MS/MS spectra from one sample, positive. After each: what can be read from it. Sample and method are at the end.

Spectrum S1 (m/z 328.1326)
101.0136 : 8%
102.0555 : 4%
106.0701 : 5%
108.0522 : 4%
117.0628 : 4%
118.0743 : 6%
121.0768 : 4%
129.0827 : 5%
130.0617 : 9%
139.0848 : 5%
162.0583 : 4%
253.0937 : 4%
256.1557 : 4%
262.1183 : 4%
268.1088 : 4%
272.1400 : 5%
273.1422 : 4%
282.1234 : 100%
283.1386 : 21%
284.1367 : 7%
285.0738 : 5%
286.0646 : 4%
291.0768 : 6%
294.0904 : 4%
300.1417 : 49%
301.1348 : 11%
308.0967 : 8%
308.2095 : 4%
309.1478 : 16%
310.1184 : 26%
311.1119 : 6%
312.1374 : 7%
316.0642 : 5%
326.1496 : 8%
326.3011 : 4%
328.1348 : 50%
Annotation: Ion C17H18N3O4+, likely [M+H]+ of C17H17N3O4; structure open. Eluted at 488 s.
Fragment ions: 102.0555 C4H8NO2+ | 121.0768 C7H9N2+ | 130.0617 C4H8N3O2+ (C13H10O2 lost) | 272.1400 C15H18N3O2+ (C2O2 lost) | 282.1234 C16H16N3O2+ (CH2O2 lost) | 310.1184 C17H16N3O3+ (H2O lost)

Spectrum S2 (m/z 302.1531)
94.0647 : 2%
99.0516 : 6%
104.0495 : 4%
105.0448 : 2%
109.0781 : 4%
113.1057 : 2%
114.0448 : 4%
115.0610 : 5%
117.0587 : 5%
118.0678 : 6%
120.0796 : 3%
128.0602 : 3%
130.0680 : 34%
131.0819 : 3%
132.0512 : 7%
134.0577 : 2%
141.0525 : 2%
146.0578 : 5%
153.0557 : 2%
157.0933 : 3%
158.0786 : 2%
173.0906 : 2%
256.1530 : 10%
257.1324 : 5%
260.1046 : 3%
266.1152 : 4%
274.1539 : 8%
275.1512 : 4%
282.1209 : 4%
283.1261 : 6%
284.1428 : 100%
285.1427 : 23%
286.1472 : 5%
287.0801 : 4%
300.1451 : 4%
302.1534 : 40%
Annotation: Ion C16H20N3O3+, likely [M+H]+ of C16H19N3O3; structure open. Eluted at 482 s.

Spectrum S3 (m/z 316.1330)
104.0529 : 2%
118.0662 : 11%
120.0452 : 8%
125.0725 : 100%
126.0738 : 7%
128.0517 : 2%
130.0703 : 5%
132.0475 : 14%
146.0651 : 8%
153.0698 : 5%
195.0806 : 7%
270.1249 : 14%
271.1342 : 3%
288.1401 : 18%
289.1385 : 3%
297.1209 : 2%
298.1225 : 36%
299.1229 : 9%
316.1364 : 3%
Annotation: Ranked ion formulas (unconfirmed): C14H23NO5P+ (score 0.86, explains 54%). If right, neutral C14H22NO5P, [M+H]+. If C14H23NO5P+: peaks explained: 298.1225 C14H21NO4P+, 270.1249 C13H21NO3P+, 153.0698 C12H9+, 120.0452 C7H6NO+, 118.0662 C8H8N+. Precursor loses CH2O2 to 270.1249. Eluted at 476 s.

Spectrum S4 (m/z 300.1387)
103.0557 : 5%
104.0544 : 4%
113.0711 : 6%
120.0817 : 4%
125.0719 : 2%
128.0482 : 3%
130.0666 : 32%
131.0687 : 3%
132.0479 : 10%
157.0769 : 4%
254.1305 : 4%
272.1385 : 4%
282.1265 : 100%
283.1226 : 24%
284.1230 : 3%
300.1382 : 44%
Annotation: Precursor loses H2O to 282.1265. Fragments with one fitting formula: 113.0711 C5H9N2O+. Eluted at 449 s.

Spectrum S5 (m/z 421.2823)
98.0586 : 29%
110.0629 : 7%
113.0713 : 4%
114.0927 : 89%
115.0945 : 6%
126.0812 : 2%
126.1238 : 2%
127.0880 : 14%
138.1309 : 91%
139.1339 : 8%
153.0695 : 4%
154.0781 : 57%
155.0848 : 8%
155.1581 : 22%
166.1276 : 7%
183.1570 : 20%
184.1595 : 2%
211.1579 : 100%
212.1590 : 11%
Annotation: Best ion formula, uncertain: C22H37N4O4+. Eluted at 470 s.

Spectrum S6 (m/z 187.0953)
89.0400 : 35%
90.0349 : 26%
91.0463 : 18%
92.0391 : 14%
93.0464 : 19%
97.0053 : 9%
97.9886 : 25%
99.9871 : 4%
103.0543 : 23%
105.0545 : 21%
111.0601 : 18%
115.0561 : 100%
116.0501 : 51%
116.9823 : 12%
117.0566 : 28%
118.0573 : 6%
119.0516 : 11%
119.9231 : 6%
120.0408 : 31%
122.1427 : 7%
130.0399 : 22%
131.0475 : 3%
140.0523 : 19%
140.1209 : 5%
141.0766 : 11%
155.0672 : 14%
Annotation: Precursor loses CH4O to 155.0672. Fragments with one fitting formula: 141.0766 C5H9N4O+, 105.0545 C4H9O3+, 90.0349 C6H4N+. Eluted at 485 s.

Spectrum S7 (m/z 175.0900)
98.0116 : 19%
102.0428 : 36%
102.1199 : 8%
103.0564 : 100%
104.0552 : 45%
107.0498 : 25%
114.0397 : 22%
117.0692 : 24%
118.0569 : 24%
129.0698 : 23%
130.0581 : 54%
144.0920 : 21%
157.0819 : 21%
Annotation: Unknown. Eluted at 473 s.

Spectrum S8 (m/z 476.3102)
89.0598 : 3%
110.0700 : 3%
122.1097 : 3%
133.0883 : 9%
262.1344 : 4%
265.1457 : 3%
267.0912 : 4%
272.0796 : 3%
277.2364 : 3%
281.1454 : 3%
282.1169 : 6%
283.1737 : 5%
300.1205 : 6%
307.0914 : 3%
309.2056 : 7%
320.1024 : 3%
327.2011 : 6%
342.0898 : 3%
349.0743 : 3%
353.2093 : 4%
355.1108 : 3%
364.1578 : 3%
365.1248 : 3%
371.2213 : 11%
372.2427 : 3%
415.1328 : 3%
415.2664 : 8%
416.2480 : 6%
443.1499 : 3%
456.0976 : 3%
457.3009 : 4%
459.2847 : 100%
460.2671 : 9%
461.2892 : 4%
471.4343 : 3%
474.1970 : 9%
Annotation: No annotation. Eluted at 452 s.

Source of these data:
Mass spectrometer: micrOTOF-Q II
Preparation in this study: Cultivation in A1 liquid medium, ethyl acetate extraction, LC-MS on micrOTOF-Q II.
Run type: medium control
Medium: A1 liquid medium
Material: culture extract
Extract: ethyl acetate
Dataset: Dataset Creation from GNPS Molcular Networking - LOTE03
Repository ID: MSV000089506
